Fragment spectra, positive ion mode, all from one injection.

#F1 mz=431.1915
81.070 / 151 = C6H9+, 109.065 / 289 = C7H9O+, 111.044 / 125 = C6H7O2+, 113.060 / 126 = C6H9O2+, 137.060 / 1000 = C8H9O2+, 155.070 / 888 = C8H11O3+, 167.071 / 172 = C9H11O3+, 169.086 / 234 = C9H13O3+, 187.097 / 140 = C9H15O4+, 195.065 / 196 = C10H11O4+, 245.101 / 156, 364.148 / 117, 382.162 / 122 = C19H26O8+•, 396.179 / 158 = C20H28O8+•
Assignment: C20H31O10+; most likely C20H30O10 as [M+H]+. No structure assigned. (p = 0.83). Retention 5.7 min.

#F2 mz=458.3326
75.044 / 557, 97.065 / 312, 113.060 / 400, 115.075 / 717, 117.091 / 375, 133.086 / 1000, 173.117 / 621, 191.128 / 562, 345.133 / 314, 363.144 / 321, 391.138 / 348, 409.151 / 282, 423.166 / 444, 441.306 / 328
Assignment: C21H48NO9+; most likely C21H44O9 as [M+NH4]+. No structure assigned. Retention 5.7 min.

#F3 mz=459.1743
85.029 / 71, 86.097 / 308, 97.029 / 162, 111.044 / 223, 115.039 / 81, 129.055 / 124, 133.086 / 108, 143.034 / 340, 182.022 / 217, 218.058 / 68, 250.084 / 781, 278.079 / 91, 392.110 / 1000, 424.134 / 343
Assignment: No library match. No formula scored well. Fragments with one fitting formula: 143.034 C6H7O4+, 133.086 C6H13O3+, 129.055 C6H9O3+, 115.039 C5H7O3+, 111.044 C6H7O2+, 97.029 C5H5O2+, 86.097 C5H12N+, 85.029 C4H5O2+. Commonly read as 86.097 (leucine or isoleucine immonium), though other structures fit. Retention 5.7 min.

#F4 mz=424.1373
85.029 / 249 = C4H5O2+, 86.097 / 834 = C5H12N+, 97.029 / 209 = C5H5O2+, 111.044 / 373 = C6H7O2+, 129.055 / 262 = C6H9O3+, 143.034 / 857 = C6H7O4+, 182.022 / 288 = C6H9KNO3+, 250.085 / 1000 = C11H17KNO3+, 343.155 / 166, 361.165 / 173, 389.160 / 390, 392.110 / 839, 406.221 / 177, 407.172 / 323
Assignment: Tentative composition C18H27KNO8+. Another ion of the same compound would help confirm this. (p = 0.88). Retention 5.7 min.

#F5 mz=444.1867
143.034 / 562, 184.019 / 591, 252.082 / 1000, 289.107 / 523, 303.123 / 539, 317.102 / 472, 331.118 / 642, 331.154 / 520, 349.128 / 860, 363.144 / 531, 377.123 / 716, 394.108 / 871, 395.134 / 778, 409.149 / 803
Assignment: Likely metal adduct ion. (p = 0.62). Retention 5.8 min.

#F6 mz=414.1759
259.097 / 507, 273.112 / 519 = C16H17O4+, 301.107 / 511 = C17H17O5+, 301.144 / 603 = C18H21O4+, 319.118 / 829 = C17H19O6+, 333.134 / 519 = C18H21O6+, 347.113 / 621 = C18H19O7+, 347.150 / 513, 351.144 / 575 = C18H23O7+, 361.165 / 769, 365.123 / 759 = C18H21O8+, 379.138 / 1000, 379.177 / 937, 397.149 / 679 = C19H25O9+
Assignment: C19H28NO9+; most likely C19H24O9 as [M+NH4]+. No structure assigned. (p = 1.00). Retention 5.8 min.

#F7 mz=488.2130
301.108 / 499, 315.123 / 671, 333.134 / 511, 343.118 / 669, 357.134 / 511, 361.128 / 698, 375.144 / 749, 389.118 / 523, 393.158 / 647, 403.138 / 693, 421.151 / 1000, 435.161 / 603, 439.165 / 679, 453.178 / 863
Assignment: Tentative composition C22H34NO11+. Retention 5.8 min.

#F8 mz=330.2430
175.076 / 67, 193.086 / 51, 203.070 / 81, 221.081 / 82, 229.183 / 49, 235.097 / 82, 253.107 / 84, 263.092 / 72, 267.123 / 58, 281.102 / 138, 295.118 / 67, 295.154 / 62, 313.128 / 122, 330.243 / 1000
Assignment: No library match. No formula scored well. Retention 5.9 min.

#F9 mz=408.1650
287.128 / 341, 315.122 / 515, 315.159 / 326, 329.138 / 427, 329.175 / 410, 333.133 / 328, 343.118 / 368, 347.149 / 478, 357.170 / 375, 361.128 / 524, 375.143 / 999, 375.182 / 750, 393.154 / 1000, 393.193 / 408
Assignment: Likely metal adduct ion. (p = 0.66). Retention 6.2 min.

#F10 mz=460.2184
273.112 / 549, 287.128 / 685, 301.107 / 508, 315.123 / 625 = C18H19O5+, 333.133 / 737 = C18H21O6+, 347.150 / 709 = C19H23O6+, 361.129 / 530 = C19H21O7+, 365.122 / 564, 365.160 / 766 = C19H25O7+, 375.144 / 642 = C20H23O7+, 393.155 / 1000 = C20H25O8+, 407.172 / 486 = C21H27O8+, 411.172 / 666, 425.187 / 832
Assignment: C21H34NO10+; most likely C21H30O10 as [M+NH4]+. No structure assigned. (p = 0.87). Retention 6.3 min.

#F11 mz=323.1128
149.060 / 92 = C9H9O2+, 175.039 / 82 = C10H7O3+, 189.055 / 88 = C11H9O3+, 217.050 / 345 = C12H9O4+, 223.060 / 67 = C11H11O5+, 231.065 / 87 = C13H11O4+, 235.060 / 407 = C12H11O5+, 245.117 / 52 = C15H17O3+, 249.076 / 97 = C13H13O5+, 259.060 / 622 = C14H11O5+, 277.071 / 1000 = C14H13O6+, 291.087 / 393 = C15H15O6+, 305.175 / 49, 309.097 / 298 = C15H17O7+
Assignment: C16H19O7+; most likely C16H18O7 as [M+H]+. No structure assigned. (p = 0.88). Retention 6.3 min.

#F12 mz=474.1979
89.060 / 529 = C4H9O2+, 117.055 / 1000 = C5H9O3+, 287.092 / 462, 319.118 / 567, 329.139 / 482 = C19H21O5+, 347.112 / 657 = C18H19O7+, 361.128 / 526 = C19H21O7+, 365.123 / 495 = C18H21O8+, 379.139 / 744 = C19H23O8+, 389.160 / 454, 397.148 / 453, 407.125 / 647, 407.172 / 523, 425.134 / 550
Assignment: Tentative composition C21H32NO11+. (p = 0.75). Retention 6.4 min.

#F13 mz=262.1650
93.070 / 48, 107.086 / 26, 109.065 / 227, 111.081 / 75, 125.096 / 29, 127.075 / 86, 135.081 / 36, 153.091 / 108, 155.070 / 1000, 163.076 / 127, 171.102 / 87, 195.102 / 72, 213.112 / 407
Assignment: C12H24NO5+; most likely C12H20O5 as [M+NH4]+. No structure assigned. Much of the strong signal is not assigned to this ion. Retention 6.5 min.

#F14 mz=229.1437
81.070 / 99 = C6H9+, 91.054 / 73 = C7H7+, 95.086 / 81 = C7H11+, 109.065 / 87 = C7H9O+, 109.101 / 1000 = C8H13+, 111.081 / 98 = C7H11O+, 119.086 / 100 = C9H11+, 137.060 / 69, 137.096 / 106 = C9H13O+, 155.107 / 221 = C9H15O2+, 169.086 / 87 = C9H13O3+, 173.117 / 224 = C9H17O3+, 197.081 / 119, 229.144 / 483 = precursor
Assignment: C12H21O4+; most likely C12H20O4 as [M+H]+. No structure assigned. (p = 0.73). Retention 6.5 min.

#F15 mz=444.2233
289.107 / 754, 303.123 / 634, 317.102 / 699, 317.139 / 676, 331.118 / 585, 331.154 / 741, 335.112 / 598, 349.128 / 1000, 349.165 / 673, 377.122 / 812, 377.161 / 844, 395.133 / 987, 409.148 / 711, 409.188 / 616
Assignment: C21H34NO9+; most likely C21H30O9 as [M+NH4]+. No structure assigned. Retention 6.5 min.

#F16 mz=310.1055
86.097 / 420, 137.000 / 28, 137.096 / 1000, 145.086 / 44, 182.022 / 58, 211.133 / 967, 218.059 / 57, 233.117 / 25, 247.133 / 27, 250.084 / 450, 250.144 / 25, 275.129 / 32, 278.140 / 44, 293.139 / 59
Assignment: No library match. No formula scored well. Neutral losses: C2H4O2 to 250.084. Fragments with one fitting formula: 137.096 C9H13O+, 86.097 C5H12N+. Commonly read as 86.097 (leucine or isoleucine immonium), though other structures fit. Retention 6.7 min.

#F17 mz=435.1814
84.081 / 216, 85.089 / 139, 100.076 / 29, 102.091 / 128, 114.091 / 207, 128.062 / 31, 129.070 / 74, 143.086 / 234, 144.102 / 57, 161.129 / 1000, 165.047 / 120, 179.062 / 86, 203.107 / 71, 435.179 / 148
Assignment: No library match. No formula scored well. Fragments with one fitting formula: 161.129 C7H17N2O2+, 144.102 C7H14NO2+, 143.086 C11H11+, 129.070 C10H9+, 114.091 C6H12NO+, 102.091 C5H12NO+, 84.081 C5H10N+. Commonly read as 84.081 (lysine or pipecolate immonium), though other structures fit. Retention 6.7 min.

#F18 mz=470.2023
269.118 / 628, 297.112 / 535, 315.123 / 731, 329.138 / 619 = C19H21O5+, 343.118 / 786 = C19H19O6+, 357.133 / 576 = C20H21O6+, 357.171 / 549 = C21H25O5+, 361.129 / 541 = C19H21O7+, 375.144 / 988 = C20H23O7+, 393.152 / 577, 403.138 / 886 = C21H23O8+, 421.143 / 1000, 435.155 / 828, 453.169 / 509
Assignment: C22H32NO10+; most likely C22H28O10 as [M+NH4]+. No structure assigned. (p = 0.97). Retention 6.9 min.

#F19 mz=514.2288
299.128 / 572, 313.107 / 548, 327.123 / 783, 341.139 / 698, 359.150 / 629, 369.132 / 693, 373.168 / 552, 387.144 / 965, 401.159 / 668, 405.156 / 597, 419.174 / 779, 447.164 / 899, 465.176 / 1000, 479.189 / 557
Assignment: Tentative composition C24H36NO11+. This scan alone may not settle the call. Retention 7.0 min.

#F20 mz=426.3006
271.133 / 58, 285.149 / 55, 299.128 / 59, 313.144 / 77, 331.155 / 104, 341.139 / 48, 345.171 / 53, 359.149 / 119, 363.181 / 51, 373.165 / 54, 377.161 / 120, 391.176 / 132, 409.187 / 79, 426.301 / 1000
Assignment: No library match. No formula scored well. Retention 7.1 min.

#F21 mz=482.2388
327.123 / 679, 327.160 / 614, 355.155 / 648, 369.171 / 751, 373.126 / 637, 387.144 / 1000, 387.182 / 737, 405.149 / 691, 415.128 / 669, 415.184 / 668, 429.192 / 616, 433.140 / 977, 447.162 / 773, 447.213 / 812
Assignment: The ion is C24H36NO9+. Much of the strong signal is not assigned to this ion. Retention 7.1 min.

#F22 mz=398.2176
243.102 / 538, 285.149 / 490 = C18H21O3+, 289.107 / 546, 303.123 / 823 = C17H19O5+, 303.159 / 639 = C18H23O4+, 321.133 / 575 = C17H21O6+, 331.118 / 538, 331.155 / 693 = C19H23O5+, 349.128 / 1000, 349.166 / 618 = C19H25O6+, 363.143 / 722, 363.181 / 955 = C20H27O6+, 381.154 / 719, 381.192 / 527 = C20H29O7+
Assignment: C20H32NO7+; most likely C20H28O7 as [M+NH4]+. No structure assigned. (p = 0.99). Retention 7.2 min.

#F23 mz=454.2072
299.128 / 538, 313.144 / 445 = C19H21O4+, 327.123 / 496 = C19H19O5+, 341.139 / 429 = C20H21O5+, 341.176 / 386 = C21H25O4+, 345.134 / 476 = C19H21O6+, 359.149 / 722 = C20H23O6+, 377.160 / 442 = C20H25O7+, 387.144 / 608 = C21H23O7+, 387.182 / 423, 405.153 / 1000, 419.162 / 658, 419.209 / 468, 437.179 / 637
Assignment: C22H32NO9+; most likely C22H28O9 as [M+NH4]+. No structure assigned. (p = 0.98). Retention 7.2 min.

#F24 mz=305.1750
109.065 / 198 = C7H9O+, 121.065 / 354 = C8H9O+, 173.096 / 863 = C12H13O+, 185.096 / 281 = C13H13O+, 201.128 / 452 = C14H17O+, 205.123 / 218 = C13H17O2+, 227.107 / 189 = C15H15O2+, 227.143 / 185 = C16H19O+, 229.123 / 354 = C15H17O2+, 245.155 / 447 = C16H21O2+, 247.133 / 290 = C15H19O3+, 273.088 / 1000, 287.164 / 485 = C18H23O3+, 305.176 / 759 = precursor
Assignment: The ion is C18H25O4+. (p = 1.00). Retention 7.3 min.

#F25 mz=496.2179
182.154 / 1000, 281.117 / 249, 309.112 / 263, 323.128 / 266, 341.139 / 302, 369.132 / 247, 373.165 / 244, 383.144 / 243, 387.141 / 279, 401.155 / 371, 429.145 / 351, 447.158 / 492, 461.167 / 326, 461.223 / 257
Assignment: Tentative composition C24H34NO10+. Another ion of the same compound would help confirm this. Retention 7.5 min.

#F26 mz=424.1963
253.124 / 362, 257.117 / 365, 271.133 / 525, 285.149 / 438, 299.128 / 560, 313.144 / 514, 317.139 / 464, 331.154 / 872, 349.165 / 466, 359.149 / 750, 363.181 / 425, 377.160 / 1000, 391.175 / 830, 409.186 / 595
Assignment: Likely metal adduct ion. (p = 0.71). Retention 7.5 min.

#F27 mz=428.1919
273.112 / 575, 291.123 / 520 = C16H19O5+, 301.107 / 589 = C17H17O5+, 301.144 / 810 = C18H21O4+, 315.159 / 657 = C19H23O4+, 319.118 / 806 = C17H19O6+, 319.155 / 543 = C18H23O5+, 333.133 / 686 = C18H21O6+, 333.170 / 881 = C19H25O5+, 351.144 / 675 = C18H23O7+, 361.165 / 1000, 379.138 / 986, 379.177 / 802, 393.191 / 796
Assignment: C20H30NO9+; most likely C20H26O9 as [M+NH4]+. No structure assigned. (p = 0.98). Retention 7.5 min.

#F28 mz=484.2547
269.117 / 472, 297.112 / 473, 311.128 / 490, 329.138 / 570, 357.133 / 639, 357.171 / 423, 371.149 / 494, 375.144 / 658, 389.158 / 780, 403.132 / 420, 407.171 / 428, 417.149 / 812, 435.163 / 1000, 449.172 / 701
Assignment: Tentative composition C24H38NO9+. Another ion of the same compound would help confirm this. Much of the strong signal is not assigned to this ion. Retention 7.5 min.

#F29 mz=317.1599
97.065 / 273 = C6H9O+, 99.044 / 218 = C5H7O2+, 141.055 / 978 = C7H9O3+, 159.066 / 311 = C7H11O4+, 165.091 / 164 = C10H13O2+, 187.060 / 738 = C8H11O5+, 193.086 / 379, 197.117 / 191 = C11H17O3+, 221.081 / 332 = C12H13O4+, 225.112 / 285 = C12H17O4+, 239.127 / 165, 243.123 / 1000 = C12H19O5+, 257.138 / 372 = C13H21O5+, 285.134 / 144 = C14H21O6+
Assignment: C15H25O7+; most likely C15H24O7 as [M+H]+. No structure assigned. (p = 0.87). Retention 7.6 min.

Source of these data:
Source given for the study: Ocean Environmental Samples
MS platform: Q Exactive
Study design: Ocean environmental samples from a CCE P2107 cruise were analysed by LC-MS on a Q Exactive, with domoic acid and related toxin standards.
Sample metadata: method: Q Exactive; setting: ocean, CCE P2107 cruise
Data set: 220420 CCEP2107JA EnvMetabOrbi
